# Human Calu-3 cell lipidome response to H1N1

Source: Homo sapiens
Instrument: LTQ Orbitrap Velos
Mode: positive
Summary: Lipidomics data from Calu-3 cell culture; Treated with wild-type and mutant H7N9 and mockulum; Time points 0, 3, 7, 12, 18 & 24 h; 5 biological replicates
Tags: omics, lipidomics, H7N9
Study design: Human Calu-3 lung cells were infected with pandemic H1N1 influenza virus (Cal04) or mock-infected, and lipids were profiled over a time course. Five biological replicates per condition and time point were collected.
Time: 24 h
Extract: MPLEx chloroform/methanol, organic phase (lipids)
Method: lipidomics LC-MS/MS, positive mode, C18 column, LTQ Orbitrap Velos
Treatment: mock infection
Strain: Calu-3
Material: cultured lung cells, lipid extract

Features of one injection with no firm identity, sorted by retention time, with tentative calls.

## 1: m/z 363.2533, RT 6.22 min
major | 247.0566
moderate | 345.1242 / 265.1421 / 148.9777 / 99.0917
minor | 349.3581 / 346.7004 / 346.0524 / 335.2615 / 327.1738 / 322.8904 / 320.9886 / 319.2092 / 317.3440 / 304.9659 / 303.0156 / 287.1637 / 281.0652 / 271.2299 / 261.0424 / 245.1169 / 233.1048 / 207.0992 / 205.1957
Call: The ion is C22H35O4+. A better scan would help confirm this. Much of the strong signal is not assigned to this ion.

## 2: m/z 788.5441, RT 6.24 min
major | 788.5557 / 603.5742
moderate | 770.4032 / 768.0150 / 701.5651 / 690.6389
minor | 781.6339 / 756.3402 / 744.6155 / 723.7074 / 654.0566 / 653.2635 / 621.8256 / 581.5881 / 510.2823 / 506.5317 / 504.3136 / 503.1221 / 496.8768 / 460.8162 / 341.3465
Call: Main product ions: 603.5742 C40H75O3+, 581.5881 C38H77O3+, 510.2823 C23H45NO9P+, 506.5317 C34H68NO+. Tentative composition C42H79NO10P+. Likely class: Glycerophospholipids. (p = 0.70)

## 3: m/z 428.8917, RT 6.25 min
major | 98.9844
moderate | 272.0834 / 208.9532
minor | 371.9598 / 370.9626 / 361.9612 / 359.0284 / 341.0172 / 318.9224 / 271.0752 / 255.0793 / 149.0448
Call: The ion is C9H16Cl6O4P+.

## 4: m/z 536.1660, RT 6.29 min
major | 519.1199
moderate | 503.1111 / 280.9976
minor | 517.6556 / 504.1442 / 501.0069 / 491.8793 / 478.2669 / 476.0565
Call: Likely siloxane background ion. A better scan would help confirm this. (p = 0.93)

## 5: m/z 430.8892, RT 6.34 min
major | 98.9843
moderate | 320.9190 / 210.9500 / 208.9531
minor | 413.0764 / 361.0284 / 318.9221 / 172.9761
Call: Likely inorganic or metal-containing ion. (p = 0.80)

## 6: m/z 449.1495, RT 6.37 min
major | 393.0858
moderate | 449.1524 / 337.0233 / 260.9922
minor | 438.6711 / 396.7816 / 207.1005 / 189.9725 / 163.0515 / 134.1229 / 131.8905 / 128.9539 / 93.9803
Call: Tentative composition C19H31O8P2+. A better scan would help confirm this. (p = 0.71).
Ranked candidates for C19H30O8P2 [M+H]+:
  CC(C)(C)c1ccc(OP2(=O)OCC3(COP(=O)(O)OC3)CO2)c(C(C)(C)C)c1: 32%
  not listed: 68%

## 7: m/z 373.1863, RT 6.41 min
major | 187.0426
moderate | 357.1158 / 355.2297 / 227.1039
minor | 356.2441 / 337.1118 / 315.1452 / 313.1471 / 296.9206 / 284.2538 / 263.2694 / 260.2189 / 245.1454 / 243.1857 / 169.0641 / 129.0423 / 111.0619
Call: The ion is C18H29O8+. A better scan would help confirm this. Much of the strong signal is not assigned to this ion.

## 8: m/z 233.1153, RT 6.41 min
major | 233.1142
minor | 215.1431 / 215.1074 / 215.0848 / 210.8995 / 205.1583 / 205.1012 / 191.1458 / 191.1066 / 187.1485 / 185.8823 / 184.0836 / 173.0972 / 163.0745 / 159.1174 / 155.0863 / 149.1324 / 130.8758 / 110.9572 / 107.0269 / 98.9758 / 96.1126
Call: Tentative composition C12H18NaO3+. The call may need more than this one scan.

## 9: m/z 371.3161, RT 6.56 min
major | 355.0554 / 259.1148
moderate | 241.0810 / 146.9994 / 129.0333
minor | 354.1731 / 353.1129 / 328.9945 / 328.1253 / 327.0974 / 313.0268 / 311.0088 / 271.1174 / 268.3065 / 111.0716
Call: The ion is C22H43O4+. A better scan would help confirm this. Much of the strong signal is not assigned to this ion.

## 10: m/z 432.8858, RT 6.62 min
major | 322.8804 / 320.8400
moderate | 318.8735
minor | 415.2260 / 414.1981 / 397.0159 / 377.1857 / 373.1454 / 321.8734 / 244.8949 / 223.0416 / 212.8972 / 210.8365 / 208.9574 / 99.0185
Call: Likely inorganic or metal-containing ion. (p = 0.80)

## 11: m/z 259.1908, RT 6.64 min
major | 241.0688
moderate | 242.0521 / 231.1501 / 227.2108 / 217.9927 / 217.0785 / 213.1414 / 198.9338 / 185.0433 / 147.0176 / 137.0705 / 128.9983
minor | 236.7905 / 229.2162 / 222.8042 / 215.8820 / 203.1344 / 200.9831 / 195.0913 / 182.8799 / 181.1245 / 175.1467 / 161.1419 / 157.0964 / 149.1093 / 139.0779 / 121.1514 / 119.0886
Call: Tentative composition C14H27O4+. A better scan would help confirm this. Much of the strong signal is not assigned to this ion.

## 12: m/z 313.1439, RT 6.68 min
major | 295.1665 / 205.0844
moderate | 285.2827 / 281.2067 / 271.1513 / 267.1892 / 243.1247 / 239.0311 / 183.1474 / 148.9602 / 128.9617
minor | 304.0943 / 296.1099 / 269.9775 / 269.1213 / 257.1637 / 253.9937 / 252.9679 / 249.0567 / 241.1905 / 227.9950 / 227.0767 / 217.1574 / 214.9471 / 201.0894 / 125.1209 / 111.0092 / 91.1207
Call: The ion is C19H21O4+. A better scan would help confirm this. Much of the strong signal is not assigned to this ion.

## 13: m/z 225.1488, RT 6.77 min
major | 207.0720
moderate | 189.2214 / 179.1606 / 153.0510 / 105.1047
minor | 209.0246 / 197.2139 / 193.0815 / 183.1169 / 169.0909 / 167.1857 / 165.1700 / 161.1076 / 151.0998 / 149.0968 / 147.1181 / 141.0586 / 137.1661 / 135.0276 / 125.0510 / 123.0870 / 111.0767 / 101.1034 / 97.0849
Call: The ion is C13H21O3+. A better scan would help confirm this. Much of the strong signal is not assigned to this ion.

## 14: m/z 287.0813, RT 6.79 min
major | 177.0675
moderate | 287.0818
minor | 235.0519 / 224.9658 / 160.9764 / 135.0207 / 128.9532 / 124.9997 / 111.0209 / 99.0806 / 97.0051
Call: Fragment formulas: 177.0675 C7H14O3P+, 97.0051 CH6O3P+. Tentative composition C9H21O6P2+. (p = 0.67).
Ranked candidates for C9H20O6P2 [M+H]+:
  CCC1(COP(C)(=O)OC)COP(C)(=O)OC1: 29%
  not listed: 71%

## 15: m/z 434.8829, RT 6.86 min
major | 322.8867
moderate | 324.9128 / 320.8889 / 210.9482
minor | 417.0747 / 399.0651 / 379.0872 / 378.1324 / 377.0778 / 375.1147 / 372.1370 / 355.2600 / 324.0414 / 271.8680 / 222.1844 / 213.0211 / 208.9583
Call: Likely inorganic or metal-containing ion. (p = 0.80)

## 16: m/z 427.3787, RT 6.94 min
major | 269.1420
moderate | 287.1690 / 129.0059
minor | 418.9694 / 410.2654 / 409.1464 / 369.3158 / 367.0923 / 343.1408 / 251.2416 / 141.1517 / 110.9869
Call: The ion is C26H51O4+. A better scan would help confirm this. Much of the strong signal is not assigned to this ion.

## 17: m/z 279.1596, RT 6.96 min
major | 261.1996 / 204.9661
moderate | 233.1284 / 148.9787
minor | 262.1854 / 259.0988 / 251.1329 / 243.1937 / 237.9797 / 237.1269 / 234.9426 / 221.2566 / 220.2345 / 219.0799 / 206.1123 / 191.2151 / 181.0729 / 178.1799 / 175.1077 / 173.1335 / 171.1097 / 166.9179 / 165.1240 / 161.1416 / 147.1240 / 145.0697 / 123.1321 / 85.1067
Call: The ion is C16H23O4+. A better scan would help confirm this. Much of the strong signal is not assigned to this ion.

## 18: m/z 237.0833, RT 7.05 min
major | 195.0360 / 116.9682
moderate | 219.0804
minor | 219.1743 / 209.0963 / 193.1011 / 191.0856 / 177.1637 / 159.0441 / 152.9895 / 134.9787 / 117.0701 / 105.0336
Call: Probably not a sample metabolite as such: calcium adduct ion, CaC8H21O3S+. A better scan would help confirm this. (p = 0.91)

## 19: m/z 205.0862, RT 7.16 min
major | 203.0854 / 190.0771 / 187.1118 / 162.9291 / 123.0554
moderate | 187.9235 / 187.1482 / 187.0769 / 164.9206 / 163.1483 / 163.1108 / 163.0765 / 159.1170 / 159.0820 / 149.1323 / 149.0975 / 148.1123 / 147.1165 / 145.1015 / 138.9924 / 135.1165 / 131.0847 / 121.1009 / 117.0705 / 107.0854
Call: Tentative composition C12H13O3+. The call may need more than this one scan.
